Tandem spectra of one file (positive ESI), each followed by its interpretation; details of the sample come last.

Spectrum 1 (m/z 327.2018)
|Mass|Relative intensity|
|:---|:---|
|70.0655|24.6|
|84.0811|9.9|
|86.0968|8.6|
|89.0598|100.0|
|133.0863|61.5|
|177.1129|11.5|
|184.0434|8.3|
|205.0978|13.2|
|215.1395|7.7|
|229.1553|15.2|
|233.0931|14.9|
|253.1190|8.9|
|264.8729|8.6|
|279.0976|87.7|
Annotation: Small ions: 133.0863 C6H13O3+, 89.0598 C4H9O2+, 86.0968 C5H12N+, 84.0811 C5H10N+, 70.0655 C4H8N+. No confident formula. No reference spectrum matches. tR 2.2 min.

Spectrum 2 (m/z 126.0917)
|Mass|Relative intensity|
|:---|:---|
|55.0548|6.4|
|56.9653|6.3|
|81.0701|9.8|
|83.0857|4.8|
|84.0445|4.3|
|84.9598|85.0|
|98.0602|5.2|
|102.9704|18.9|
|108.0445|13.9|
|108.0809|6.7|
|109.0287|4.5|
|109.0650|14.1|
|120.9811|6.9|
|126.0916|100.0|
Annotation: Ion formula C7H12NO+; adduct and structure open. tR 2.3 min.

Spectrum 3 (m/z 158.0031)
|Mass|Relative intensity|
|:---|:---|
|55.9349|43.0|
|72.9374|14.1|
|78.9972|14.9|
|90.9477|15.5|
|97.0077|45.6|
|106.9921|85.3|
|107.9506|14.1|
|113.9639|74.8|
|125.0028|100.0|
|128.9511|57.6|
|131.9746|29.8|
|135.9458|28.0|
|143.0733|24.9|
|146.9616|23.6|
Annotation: Likely inorganic or metal-containing ion. This scan alone may not settle the call. Estimated probability 0.78. tR 2.3 min.

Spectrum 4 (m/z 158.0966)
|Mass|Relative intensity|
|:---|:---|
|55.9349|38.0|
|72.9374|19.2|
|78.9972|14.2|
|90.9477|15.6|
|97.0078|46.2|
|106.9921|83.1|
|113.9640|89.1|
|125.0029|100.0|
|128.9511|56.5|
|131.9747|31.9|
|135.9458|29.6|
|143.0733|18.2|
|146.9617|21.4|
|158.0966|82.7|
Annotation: Ion formula C11H12N+; adduct and structure open. This scan alone may not settle the call. Much of the strong signal is not assigned to this ion. tR 2.3 min.

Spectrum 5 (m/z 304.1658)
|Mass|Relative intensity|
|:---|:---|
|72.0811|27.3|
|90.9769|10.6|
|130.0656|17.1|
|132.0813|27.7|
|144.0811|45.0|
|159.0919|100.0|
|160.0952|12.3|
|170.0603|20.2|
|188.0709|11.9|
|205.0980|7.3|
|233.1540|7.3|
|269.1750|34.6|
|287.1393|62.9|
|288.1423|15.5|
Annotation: [M+H]+ of C16H21N3O3; probably tryptophylvaline, CC(C)C(NC(=O)C(N)Cc1c[nH]c2ccccc12)C(=O)O or a near isomer. Estimated probability 0.71. tR 2.3 min.
Chance of each structure for C16H21N3O3 [M+H]+: tryptophylvaline, CC(C)C(NC(=O)C(N)Cc1c[nH]c2ccccc12)C(=O)O, p=71% | none of these, p=29%
Peak formulas, by exact mass: 287.1393 C16H19N2O3+ (loss of NH3) | 233.1540 C15H21O2+ (loss of CHN3O) | 205.0980 C11H13N2O2+ (loss of C5H9NO) | 188.0709 C11H10NO2+ (loss of C5H12N2O) | 170.0603 C11H8NO+ (loss of C5H14N2O2) | 159.0919 C10H11N2+ (loss of C6H11NO3) | 144.0811 C10H10N+ (loss of C6H12N2O3) | 132.0813 C9H10N+ (loss of C7H12N2O3) | 130.0656 C9H8N+ (loss of C7H14N2O3) | 72.0811 C4H10N+

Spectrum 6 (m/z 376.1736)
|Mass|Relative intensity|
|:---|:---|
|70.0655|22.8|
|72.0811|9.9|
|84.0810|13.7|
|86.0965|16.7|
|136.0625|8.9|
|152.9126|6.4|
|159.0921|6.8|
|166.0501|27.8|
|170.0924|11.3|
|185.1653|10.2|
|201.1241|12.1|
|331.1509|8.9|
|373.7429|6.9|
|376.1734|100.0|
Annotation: Ion C18H27NNaO6+, likely [M+Na]+ of C18H27NO6; structure open. Class: Phenols. This ion alone may not settle the call. Estimated probability 0.87. tR 2.3 min.
Peak formulas, by exact mass: 376.1734 C18H27NNaO6+ precursor | 166.0501 C8H8NO3+ | 86.0965 C5H12N+ | 84.0810 C5H10N+ | 72.0811 C4H10N+ | 70.0655 C4H8N+

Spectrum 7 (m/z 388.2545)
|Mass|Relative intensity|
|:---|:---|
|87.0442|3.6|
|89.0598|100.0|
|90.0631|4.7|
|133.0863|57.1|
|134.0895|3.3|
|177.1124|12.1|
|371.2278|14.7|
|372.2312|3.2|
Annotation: [M+NH4]+ of C16H34O9, probably Octaethylene glycol, OCCOCCOCCOCCOCCOCCOCCOCCO. Class: Organooxygen compounds. Estimated probability 0.90. tR 2.4 min.
Chance of each structure for C16H34O9 [M+NH4]+: Octaethylene glycol, OCCOCCOCCOCCOCCOCCOCCOCCO, p=90% | none of these, p=10%
Peak formulas, by exact mass: 371.2278 C16H35O9+ (loss of NH3) | 177.1124 C8H17O4+ | 133.0863 C6H13O3+ | 89.0598 C4H9O2+

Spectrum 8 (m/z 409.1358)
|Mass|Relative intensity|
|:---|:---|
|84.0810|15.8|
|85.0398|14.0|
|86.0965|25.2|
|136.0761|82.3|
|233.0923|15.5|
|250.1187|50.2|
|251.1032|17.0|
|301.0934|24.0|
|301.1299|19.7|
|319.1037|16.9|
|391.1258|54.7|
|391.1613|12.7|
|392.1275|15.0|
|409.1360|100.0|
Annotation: Losses from the precursor: H2O to 391.1258. Candidate ion formulas, none certain: C17H21N4O8+ (score 0.86, explains 88%). The first would be C17H20N4O8 as [M+H]+. If C17H21N4O8+: fragment formulas: 391.1258 C17H19N4O7+, 319.1037 C14H15N4O5+, 301.1299 C15H17N4O3+, 301.0934 C14H13N4O4+, 251.1032 C12H15N2O4+, 250.1187 C12H16N3O3+, 233.0923 C12H13N2O3+, 136.0761 C8H10NO+, 86.0965 C5H12N+, 85.0398 C3H5N2O+, 84.0810 C5H10N+. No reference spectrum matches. tR 2.4 min.

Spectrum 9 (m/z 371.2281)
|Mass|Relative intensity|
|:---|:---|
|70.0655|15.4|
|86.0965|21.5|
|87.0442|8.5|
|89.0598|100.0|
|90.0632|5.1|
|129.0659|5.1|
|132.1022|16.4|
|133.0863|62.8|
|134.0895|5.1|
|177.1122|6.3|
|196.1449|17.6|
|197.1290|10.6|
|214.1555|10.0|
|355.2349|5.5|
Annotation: Small ions: 133.0863 C6H13O3+, 132.1022 C6H14NO2+, 129.0659 C5H9N2O2+, 89.0598 C4H9O2+, 87.0442 C4H7O2+, 86.0965 C5H12N+, 70.0655 C4H8N+. No confident formula. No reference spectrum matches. tR 2.4 min.

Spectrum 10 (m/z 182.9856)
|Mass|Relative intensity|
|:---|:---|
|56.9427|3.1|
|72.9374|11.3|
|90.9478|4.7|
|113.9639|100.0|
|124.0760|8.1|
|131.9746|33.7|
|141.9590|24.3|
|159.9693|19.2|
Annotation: Likely inorganic or metal-containing ion. Estimated probability 0.80. tR 2.4 min.

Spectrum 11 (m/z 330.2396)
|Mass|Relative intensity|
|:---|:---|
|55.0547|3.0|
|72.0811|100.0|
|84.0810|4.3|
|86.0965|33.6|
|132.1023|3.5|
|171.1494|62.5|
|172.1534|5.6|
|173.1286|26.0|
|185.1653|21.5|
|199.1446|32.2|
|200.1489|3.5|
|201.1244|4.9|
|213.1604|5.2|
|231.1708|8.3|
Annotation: Ion C16H32N3O4+, likely [M+H]+ of C16H31N3O4; structure open. Estimated probability 0.97. tR 2.4 min.
Chance of each structure for C16H31N3O4 [M+H]+: Val-Val-Leu, CC(C)CC(NC(=O)C(NC(=O)C(N)C(C)C)C(C)C)C(=O)O, p=29% | Val-Val-Ile, CCC(C)C(NC(=O)C(NC(=O)C(N)C(C)C)C(C)C)C(=O)O, p=18% | none of these, p=53%
Peak formulas, by exact mass: 231.1708 C11H23N2O3+ (loss of C5H9NO) | 213.1604 C11H21N2O2+ (loss of C5H11NO2) | 201.1244 C9H17N2O3+ (loss of C7H15NO) | 199.1446 C10H19N2O2+ (loss of C6H13NO2) | 185.1653 C10H21N2O+ (loss of C6H11NO3) | 173.1286 C8H17N2O2+ (loss of C8H15NO2) | 171.1494 C9H19N2O+ (loss of C7H13NO3) | 86.0965 C5H12N+ | 84.0810 C5H10N+ | 72.0811 C4H10N+

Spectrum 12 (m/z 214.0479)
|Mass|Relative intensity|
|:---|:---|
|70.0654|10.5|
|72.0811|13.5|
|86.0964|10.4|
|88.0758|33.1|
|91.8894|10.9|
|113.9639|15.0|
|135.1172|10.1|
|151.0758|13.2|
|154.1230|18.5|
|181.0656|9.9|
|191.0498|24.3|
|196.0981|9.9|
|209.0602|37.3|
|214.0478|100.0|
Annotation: Ion formula probably C10H9NNaO3+. This ion alone may not settle the call. Much of the strong signal is not assigned to this ion. tR 2.4 min.

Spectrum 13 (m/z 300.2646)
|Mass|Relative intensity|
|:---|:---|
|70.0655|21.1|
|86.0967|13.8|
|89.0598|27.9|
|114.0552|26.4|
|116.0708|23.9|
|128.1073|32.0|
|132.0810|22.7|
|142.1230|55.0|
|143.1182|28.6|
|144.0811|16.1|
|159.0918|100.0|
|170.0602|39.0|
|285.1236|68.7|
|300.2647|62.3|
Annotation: Small ions: 143.1182 C7H15N2O+, 142.1230 C8H16NO+, 128.1073 C7H14NO+, 116.0708 C5H10NO2+, 114.0552 C5H8NO2+, 89.0598 C4H9O2+, 86.0967 C5H12N+, 70.0655 C4H8N+. No confident formula. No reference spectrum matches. tR 2.5 min.

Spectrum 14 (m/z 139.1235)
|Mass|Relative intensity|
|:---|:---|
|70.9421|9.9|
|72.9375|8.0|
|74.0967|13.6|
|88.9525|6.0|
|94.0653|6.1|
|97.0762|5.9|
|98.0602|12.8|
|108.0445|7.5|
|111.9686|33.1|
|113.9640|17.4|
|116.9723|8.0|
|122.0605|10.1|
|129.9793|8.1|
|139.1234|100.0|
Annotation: Ion formula probably C8H15N2+. This spectrum alone may not be enough to confirm it. tR 2.5 min.

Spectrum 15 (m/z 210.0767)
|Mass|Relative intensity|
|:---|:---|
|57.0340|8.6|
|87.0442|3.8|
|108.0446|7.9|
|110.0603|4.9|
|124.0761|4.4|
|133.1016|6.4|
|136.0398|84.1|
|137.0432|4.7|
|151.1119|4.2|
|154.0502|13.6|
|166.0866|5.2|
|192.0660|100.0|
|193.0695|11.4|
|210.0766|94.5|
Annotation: [M+H]+ of C10H11NO4, probably 2-hydroxy-5-(propanoylamino)benzoic acid, CCC(=O)Nc1ccc(O)c(C(=O)O)c1. Estimated probability 0.73. tR 2.5 min.
Chance of each structure for C10H11NO4 [M+H]+: 2-hydroxy-5-(propanoylamino)benzoic acid, CCC(=O)Nc1ccc(O)c(C(=O)O)c1, p=73% | 5-amino-2-hydroxy-3-propanoylbenzoic acid, CCC(=O)c1cc(N)cc(C(=O)O)c1O, p=5% | none of these, p=22%
Peak formulas, by exact mass: 210.0766 C10H12NO4+ precursor | 192.0660 C10H10NO3+ (loss of H2O) | 166.0866 C9H12NO2+ (loss of CO2) | 154.0502 C7H8NO3+ (loss of C3H4O) | 136.0398 C7H6NO2+ (loss of C3H6O2) | 124.0761 C7H10NO+ (loss of C3H2O3) | 110.0603 C6H8NO+ (loss of C4H4O3) | 108.0446 C6H6NO+ (loss of C4H6O3) | 57.0340 C3H5O+ (loss of C7H7NO3)

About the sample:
Source: Homo sapiens
Instrument: Q Exactive
Preparation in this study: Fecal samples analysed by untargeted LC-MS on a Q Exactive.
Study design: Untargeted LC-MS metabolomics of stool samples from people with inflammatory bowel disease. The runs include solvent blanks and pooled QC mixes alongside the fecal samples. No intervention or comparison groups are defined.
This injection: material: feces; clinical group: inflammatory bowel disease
Project: IBD Stool Samples Metabolomics
Keywords: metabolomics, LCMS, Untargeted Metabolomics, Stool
